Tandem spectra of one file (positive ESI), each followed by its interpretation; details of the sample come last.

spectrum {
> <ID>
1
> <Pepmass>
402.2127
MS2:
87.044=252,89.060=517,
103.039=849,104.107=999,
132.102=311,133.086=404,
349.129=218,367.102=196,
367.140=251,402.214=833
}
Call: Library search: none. Candidate ion formulas, none certain: C19H32NO8+ (63% of fragment height). Low-mass fragments fit 133.086 C6H13O3+, 132.102 C6H14NO2+, 104.107 C5H14NO+, 103.039 C4H7O3+, 89.060 C4H9O2+, 87.044 C4H7O2+. Possible markers: 133.086 (polyethylene glycol unit), 104.107 (choline), 89.060 (polyethylene glycol unit). RT 3.5 min.

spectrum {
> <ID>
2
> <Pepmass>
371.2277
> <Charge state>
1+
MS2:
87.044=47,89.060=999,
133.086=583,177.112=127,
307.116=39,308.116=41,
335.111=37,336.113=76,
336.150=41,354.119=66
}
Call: [M+H]+ of C16H34O9; best candidate, uncertain: Octaethylene glycol, OCCOCCOCCOCCOCCOCCOCCOCCO. RT 3.5 min.
Candidates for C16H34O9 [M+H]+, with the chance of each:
65% Octaethylene glycol, OCCOCCOCCOCCOCCOCCOCCOCCO
35% none of these
Peak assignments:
87.044 C4H7O2+
89.060 C4H9O2+
133.086 C6H13O3+
177.112 C8H17O4+ (loss of C8H18O5)

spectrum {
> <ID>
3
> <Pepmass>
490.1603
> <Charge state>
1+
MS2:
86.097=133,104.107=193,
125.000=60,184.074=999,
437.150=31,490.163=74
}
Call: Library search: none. Formula: undetermined. Low-mass fragments fit 104.107 C5H14NO+, 86.097 C5H12N+. Possible markers: 104.107 (choline). RT 3.5 min.

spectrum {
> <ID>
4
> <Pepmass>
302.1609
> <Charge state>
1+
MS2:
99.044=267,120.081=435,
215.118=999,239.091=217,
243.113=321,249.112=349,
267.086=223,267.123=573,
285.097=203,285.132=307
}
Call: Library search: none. Formula: undetermined. Low-mass fragments fit 120.081 C8H10N+, 99.044 C5H7O2+. Possible markers: 120.081 (phenylalanine immonium). RT 3.6 min.

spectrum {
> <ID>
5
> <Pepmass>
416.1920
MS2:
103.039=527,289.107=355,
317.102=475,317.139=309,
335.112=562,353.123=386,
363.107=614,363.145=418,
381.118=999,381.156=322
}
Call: Likely formula C19H26O9 ([M+NH4]+, ion C19H30NO9+). RT 3.6 min.
Peak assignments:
103.039 C4H7O3+
289.107 C16H17O5+ (loss of C3H13NO4)
317.102 C17H17O6+ (loss of C2H13NO3)
317.139 C18H21O5+ (loss of CH9NO4)
335.112 C17H19O7+ (loss of C2H11NO2)
353.123 C17H21O8+ (loss of C2H9NO)
363.145 C19H23O7+ (loss of 2 H2O + NH3)

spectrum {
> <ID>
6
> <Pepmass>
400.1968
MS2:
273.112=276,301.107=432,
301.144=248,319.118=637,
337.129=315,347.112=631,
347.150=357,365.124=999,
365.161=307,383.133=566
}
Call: Likely formula C19H26O8 ([M+NH4]+, ion C19H30NO8+). RT 3.6 min.
Peak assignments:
273.112 C16H17O4+ (loss of C3H13NO4)
301.107 C17H17O5+ (loss of C2H13NO3)
301.144 C18H21O4+ (loss of CH9NO4)
319.118 C17H19O6+ (loss of C2H11NO2)
337.129 C17H21O7+ (loss of C2H9NO)
347.150 C19H23O6+ (loss of 2 H2O + NH3)

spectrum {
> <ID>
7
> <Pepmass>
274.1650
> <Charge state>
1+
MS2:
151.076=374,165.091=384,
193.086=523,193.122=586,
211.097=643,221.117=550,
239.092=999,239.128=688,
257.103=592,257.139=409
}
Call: Likely formula C13H20O5 ([M+NH4]+, ion C13H24NO5+). A better scan would help confirm this. RT 3.6 min.
Peak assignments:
165.091 C10H13O2+ (loss of C3H11NO3)
193.086 C11H13O3+ (loss of C2H11NO2)
193.122 C12H17O2+ (loss of CH7NO3)
211.097 C11H15O4+ (loss of C2H9NO)
221.117 C13H17O3+ (loss of 2 H2O + NH3)
239.128 C13H19O4+ (loss of H2O + NH3)
257.139 C13H21O5+ (loss of NH3)

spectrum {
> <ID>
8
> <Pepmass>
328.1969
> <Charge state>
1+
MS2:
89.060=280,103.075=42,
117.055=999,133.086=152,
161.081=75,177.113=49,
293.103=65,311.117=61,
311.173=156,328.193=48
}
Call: [M+NH4]+ of C13H26O8; a weak lead is COC(=O)COCCOCCOCCOCCOCCO or something close to it. RT 3.7 min.
Candidates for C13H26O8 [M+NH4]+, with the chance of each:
24% COC(=O)COCCOCCOCCOCCOCCO
76% none of these
Peak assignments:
89.060 C4H9O2+
103.075 C5H11O2+
117.055 C5H9O3+
133.086 C6H13O3+ (loss of C7H17NO5)
161.081 C7H13O4+ (loss of C6H17NO4)
177.113 C8H17O4+ (loss of C5H13NO4)
328.193 C13H30NO8+ precursor

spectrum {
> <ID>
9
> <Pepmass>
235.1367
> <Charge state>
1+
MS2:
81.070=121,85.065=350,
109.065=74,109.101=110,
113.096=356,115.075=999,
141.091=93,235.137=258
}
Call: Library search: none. Candidate ion formulas, none certain: C11H23O3S+ (87% of fragment height). If right, neutral C11H22O3S, [M+H]+. Under C11H23O3S+: assigned ions: 141.091 C8H13O2+, 115.075 C6H11O2+, 113.096 C7H13O+, 109.101 C8H13+, 109.065 C7H9O+, 85.065 C5H9O+, 81.070 C6H9+. RT 3.7 min.

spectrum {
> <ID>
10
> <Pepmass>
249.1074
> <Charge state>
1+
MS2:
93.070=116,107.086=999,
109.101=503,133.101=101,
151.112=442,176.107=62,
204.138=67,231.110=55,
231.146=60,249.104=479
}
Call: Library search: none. Candidate ion formulas, none certain: C12H22ClOS+ (61% of fragment height). Low-mass fragments fit 133.101 C10H13+, 109.101 C8H13+, 107.086 C8H11+, 93.070 C7H9+. RT 3.8 min.

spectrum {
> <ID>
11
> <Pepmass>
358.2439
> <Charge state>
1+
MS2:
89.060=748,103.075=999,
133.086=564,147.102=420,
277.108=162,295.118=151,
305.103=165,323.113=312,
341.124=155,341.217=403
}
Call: [M+NH4]+ of C15H32O8; a weak lead is COCCOCCOCCOCCOCCOCCOCCO or something close to it. Class: Organooxygen compounds. RT 3.9 min.
Candidates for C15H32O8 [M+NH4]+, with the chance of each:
40% COCCOCCOCCOCCOCCOCCOCCO
60% none of these
Peak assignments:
89.060 C4H9O2+
103.075 C5H11O2+
133.086 C6H13O3+
147.102 C7H15O3+
341.217 C15H33O8+ (loss of NH3)

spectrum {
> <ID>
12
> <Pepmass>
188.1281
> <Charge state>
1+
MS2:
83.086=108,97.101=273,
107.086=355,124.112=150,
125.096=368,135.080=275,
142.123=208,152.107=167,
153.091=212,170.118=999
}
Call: [M+H]+ of C9H17NO3; best candidate, uncertain: 9-amino-9-oxononanoic acid, NC(=O)CCCCCCCC(=O)O. Class: Fatty Acyls. RT 3.9 min.
Candidates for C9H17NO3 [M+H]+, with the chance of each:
53% 9-amino-9-oxononanoic acid, NC(=O)CCCCCCCC(=O)O
7% 8-amino-7-oxononanoic acid, CC(N)C(=O)CCCCCC(=O)O
5% 8-amino-2-methyl-8-oxooctanoic acid, CC(CCCCCC(N)=O)C(=O)O
35% none of these
Peak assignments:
83.086 C6H11+ (loss of C3H7NO3)
97.101 C7H13+ (loss of C2H5NO3)
107.086 C8H11+ (loss of CH7NO3)
124.112 C8H14N+ (loss of CH2O2 + H2O)
125.096 C8H13O+ (loss of CH5NO2)
135.080 C9H11O+ (loss of 2 H2O + NH3)
142.123 C8H16NO+ (loss of CH2O2)
152.107 C9H14NO+ (loss of 2 H2O)
153.091 C9H13O2+ (loss of H2O + NH3)
170.118 C9H16NO2+ (loss of H2O)

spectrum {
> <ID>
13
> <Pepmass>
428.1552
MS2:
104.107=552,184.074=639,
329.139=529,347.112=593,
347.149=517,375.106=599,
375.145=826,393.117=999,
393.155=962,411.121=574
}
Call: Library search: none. Formula: undetermined. Precursor loses H2O + NH3 to 393.117. Low-mass fragments fit 104.107 C5H14NO+. Possible markers: 104.107 (choline). RT 3.9 min.

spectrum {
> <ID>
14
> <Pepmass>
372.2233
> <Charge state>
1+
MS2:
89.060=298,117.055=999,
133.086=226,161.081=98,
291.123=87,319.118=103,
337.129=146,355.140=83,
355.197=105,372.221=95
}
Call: [M+NH4]+ of C15H30O9; a weak lead is COC(=O)COCCOCCOCCOCCOCCOCCO or something close to it. Class: Carboxylic acids and derivatives. RT 4.0 min.
Candidates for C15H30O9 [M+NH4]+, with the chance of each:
17% COC(=O)COCCOCCOCCOCCOCCOCCO
4% O=C(O)CCOCCOCCOCCOCCOCCOCCO
79% none of these
Peak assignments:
89.060 C4H9O2+
117.055 C5H9O3+
133.086 C6H13O3+
161.081 C7H13O4+
355.197 C15H31O9+ (loss of NH3)
372.221 C15H34NO9+ precursor

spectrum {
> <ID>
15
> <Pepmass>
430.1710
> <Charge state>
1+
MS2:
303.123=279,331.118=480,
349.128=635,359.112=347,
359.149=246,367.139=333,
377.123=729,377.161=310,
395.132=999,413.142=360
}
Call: Likely formula C19H24O10 ([M+NH4]+, ion C19H28NO10+). RT 4.0 min.
Peak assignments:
303.123 C17H19O5+ (loss of C2H9NO5)
331.118 C18H19O6+ (loss of CH9NO4)
349.128 C18H21O7+ (loss of CH7NO3)
359.112 C19H19O7+ (loss of H9NO3)
367.139 C18H23O8+ (loss of CH5NO2)
377.123 C19H21O8+ (loss of 2 H2O + NH3)

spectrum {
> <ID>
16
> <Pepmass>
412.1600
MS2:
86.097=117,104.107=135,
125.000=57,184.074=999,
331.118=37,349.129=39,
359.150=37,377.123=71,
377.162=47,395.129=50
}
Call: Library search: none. Candidate ion formulas, none certain: C19H26NO9+ (69% of fragment height). If right, neutral C19H25NO9, [M+H]+. Under C19H26NO9+: fragment formulas: 377.123 C19H21O8+, 104.107 C5H14NO+, 86.097 C5H12N+. RT 4.0 min.

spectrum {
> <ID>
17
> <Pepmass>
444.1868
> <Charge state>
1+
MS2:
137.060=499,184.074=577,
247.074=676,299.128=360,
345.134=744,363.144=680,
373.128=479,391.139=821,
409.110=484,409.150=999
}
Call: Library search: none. Formula: undetermined. Precursor loses H2O + NH3 to 409.150. Low-mass fragments fit 137.060 C8H9O2+. RT 4.0 min.

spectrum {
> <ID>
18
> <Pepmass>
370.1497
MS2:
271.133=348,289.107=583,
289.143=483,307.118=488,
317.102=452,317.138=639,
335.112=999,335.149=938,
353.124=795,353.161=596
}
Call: Likely formula C17H20O8 ([M+NH4]+, ion C17H24NO8+). RT 4.1 min.
Peak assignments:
289.107 C16H17O5+ (loss of CH7NO3)
307.118 C16H19O6+ (loss of CH5NO2)
317.102 C17H17O6+ (loss of 2 H2O + NH3)
335.112 C17H19O7+ (loss of H2O + NH3)
353.124 C17H21O8+ (loss of NH3)

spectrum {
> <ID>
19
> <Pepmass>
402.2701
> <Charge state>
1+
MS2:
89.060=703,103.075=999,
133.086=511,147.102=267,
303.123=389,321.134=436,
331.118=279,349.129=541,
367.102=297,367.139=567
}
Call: [M+NH4]+ of C17H36O9; a weak lead is COCCOCCOCCOCCOCCOCCOCCOCCO or something close to it. Much of the strong signal is not assigned to this ion. RT 4.1 min.

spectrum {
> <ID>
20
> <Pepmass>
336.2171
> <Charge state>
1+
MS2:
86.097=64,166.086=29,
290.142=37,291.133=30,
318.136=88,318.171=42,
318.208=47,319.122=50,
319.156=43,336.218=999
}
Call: Best ion formula, uncertain: C19H30NO4+. RT 4.1 min.

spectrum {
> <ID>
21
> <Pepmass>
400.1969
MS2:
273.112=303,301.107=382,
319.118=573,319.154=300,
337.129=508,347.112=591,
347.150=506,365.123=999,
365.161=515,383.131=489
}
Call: Likely formula C19H26O8 ([M+NH4]+, ion C19H30NO8+). RT 4.1 min.
Peak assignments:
273.112 C16H17O4+ (loss of C3H13NO4)
301.107 C17H17O5+ (loss of C2H13NO3)
319.118 C17H19O6+ (loss of C2H11NO2)
319.154 C18H23O5+ (loss of CH7NO3)
337.129 C17H21O7+ (loss of C2H9NO)
347.150 C19H23O6+ (loss of 2 H2O + NH3)

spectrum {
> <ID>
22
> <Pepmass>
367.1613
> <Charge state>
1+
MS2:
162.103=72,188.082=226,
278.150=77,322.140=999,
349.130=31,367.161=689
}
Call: Best ion formula, uncertain: C16H23N4O6+. RT 4.2 min.
Peak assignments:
162.103 C9H12N3+
188.082 C10H10N3O+ (loss of C6H13NO5)
278.150 C14H20N3O3+ (loss of C2H3NO3)
322.140 C15H20N3O5+ (loss of CH3NO)
367.161 C16H23N4O6+ precursor

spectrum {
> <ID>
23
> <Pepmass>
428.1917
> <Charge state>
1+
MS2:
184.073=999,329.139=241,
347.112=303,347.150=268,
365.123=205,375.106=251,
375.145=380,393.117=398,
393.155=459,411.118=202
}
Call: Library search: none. Formula: undetermined. Precursor loses H2O + NH3 to 393.155. RT 4.2 min.

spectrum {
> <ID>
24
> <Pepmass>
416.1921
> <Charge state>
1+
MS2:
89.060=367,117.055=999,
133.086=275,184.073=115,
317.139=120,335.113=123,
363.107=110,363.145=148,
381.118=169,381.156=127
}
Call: Best ion formula, uncertain: C19H30NO9+. RT 4.2 min.
Candidates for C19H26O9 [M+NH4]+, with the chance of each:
30% COC(=O)COCCOCCOCCOCCOC(=O)C(=O)c1ccccc1
70% none of these
Peak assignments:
89.060 C4H9O2+
117.055 C5H9O3+
133.086 C6H13O3+
184.073 C9H12O4+•
317.139 C18H21O5+ (loss of CH9NO4)
335.113 C17H19O7+ (loss of C2H11NO2)

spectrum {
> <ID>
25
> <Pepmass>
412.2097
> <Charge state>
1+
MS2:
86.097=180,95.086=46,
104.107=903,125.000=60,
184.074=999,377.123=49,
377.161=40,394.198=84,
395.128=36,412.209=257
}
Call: A weak lead: LPC 9:1;O, C17H34NO8P, [M+H]+. RT 4.2 min.
Peak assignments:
86.097 C5H12N+
95.086 C7H11+
104.107 C5H14NO+
125.000 C2H6O4P+
184.074 C5H15NO4P+
394.198 C17H33NO7P+ (loss of H2O)
412.209 C17H35NO8P+ precursor

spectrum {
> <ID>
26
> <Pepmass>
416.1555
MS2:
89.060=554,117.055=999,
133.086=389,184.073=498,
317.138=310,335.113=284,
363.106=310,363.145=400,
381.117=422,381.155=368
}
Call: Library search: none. Candidate ion formulas, none certain: C18H26NO10+ (58% of fragment height). Low-mass fragments fit 133.086 C6H13O3+, 117.055 C5H9O3+, 89.060 C4H9O2+. Possible markers: 133.086 (polyethylene glycol unit), 89.060 (polyethylene glycol unit). RT 4.2 min.

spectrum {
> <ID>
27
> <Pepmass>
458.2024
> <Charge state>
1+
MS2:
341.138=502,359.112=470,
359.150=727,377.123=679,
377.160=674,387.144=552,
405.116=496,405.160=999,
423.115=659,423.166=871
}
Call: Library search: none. Formula: undetermined. Precursor loses H2O + NH3 to 423.166. RT 4.3 min.

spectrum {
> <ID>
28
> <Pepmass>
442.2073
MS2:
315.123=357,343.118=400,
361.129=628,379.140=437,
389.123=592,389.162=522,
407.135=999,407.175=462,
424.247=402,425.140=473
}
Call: Best ion formula, uncertain: C21H32NO9+. This spectrum alone may not be enough to confirm it. RT 4.3 min.

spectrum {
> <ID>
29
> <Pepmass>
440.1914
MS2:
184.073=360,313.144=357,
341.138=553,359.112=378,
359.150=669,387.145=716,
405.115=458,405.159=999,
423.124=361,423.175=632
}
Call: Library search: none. Formula: undetermined. RT 4.3 min.

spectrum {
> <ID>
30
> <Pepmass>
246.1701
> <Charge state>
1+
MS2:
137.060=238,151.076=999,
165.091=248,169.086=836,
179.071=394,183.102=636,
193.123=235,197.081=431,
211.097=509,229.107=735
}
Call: Likely formula C12H20O4 ([M+NH4]+, ion C12H24NO4+). RT 4.3 min.
Peak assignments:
151.076 C9H11O2+ (loss of C3H13NO2)
165.091 C10H13O2+ (loss of C2H11NO2)
169.086 C9H13O3+ (loss of C3H11NO)
183.102 C10H15O3+ (loss of C2H9NO)
193.123 C12H17O2+ (loss of 2 H2O + NH3)

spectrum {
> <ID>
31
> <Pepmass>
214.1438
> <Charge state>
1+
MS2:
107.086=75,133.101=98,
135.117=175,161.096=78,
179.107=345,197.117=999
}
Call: [M+NH4]+ of C11H16O3, probably Loliolide, CC1(C)CC(O)CC2(C)OC(=O)C=C12. RT 4.4 min.
Candidates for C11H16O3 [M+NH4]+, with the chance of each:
77% Loliolide, CC1(C)CC(O)CC2(C)OC(=O)C=C12
7% 8-hydroxy-5,5-dimethyl-4-oxatricyclo[5.2.1.02,6]decan-3-one, CC1(C)OC(=O)C2C3CC(O)C(C3)C21
16% none of these
Peak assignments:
107.086 C8H11+ (loss of C3H9NO3)
133.101 C10H13+ (loss of CH7NO3)
135.117 C10H15+ (loss of CH5NO3)
161.096 C11H13O+ (loss of 2 H2O + NH3)
179.107 C11H15O2+ (loss of H2O + NH3)
197.117 C11H17O3+ (loss of NH3)

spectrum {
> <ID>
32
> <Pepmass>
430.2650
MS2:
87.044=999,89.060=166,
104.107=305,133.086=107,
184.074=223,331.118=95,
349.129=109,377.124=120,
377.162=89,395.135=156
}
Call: The ion is C18H40NO10+. A better scan would help confirm this. RT 4.4 min.
Peak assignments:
87.044 C4H7O2+
89.060 C4H9O2+
133.086 C6H13O3+
184.074 C9H12O4+•

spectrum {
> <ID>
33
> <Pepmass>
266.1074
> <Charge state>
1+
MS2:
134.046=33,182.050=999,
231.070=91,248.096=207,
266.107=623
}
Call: [M+H]+ of C11H15N5OS, probably CSc1nc(NCC=C(C)CO)c2[nH]cnc2n1. Class: Imidazopyrimidines. RT 4.5 min.
Candidates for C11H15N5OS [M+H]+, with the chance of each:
80% CSc1nc(NCC=C(C)CO)c2[nH]cnc2n1
20% none of these
Peak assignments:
182.050 C6H8N5S+ (piece *Nc1nc(SC)nc2nc[nH]c12)
231.070 C11H11N4S+ (loss of H2O + NH3)
248.096 C11H14N5S+ (loss of H2O)
266.107 C11H16N5OS+ precursor

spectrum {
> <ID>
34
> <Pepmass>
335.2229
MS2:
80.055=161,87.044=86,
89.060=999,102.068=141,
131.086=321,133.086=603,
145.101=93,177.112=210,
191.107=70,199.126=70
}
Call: Likely formula C20H30O4 ([M+H]+, ion C20H31O4+). RT 4.5 min.
Candidates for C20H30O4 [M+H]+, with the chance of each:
27% Prostaglandin J2, CCCCCC(O)C=CC1C(=O)C=CC1CC=CCCCC(=O)O
73% none of these
Peak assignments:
87.044 C4H7O2+
131.086 C10H11+
145.101 C11H13+ (loss of C9H18O4)
191.107 C12H15O2+ (loss of C8H16O2)

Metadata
Source given for the study: Ocean Environmental Samples
Instrument: Q Exactive
Method: Q Exactive
Project: 220420 EcoHABMBARI0421 EnvMetabOrbi
Keywords: Ocean
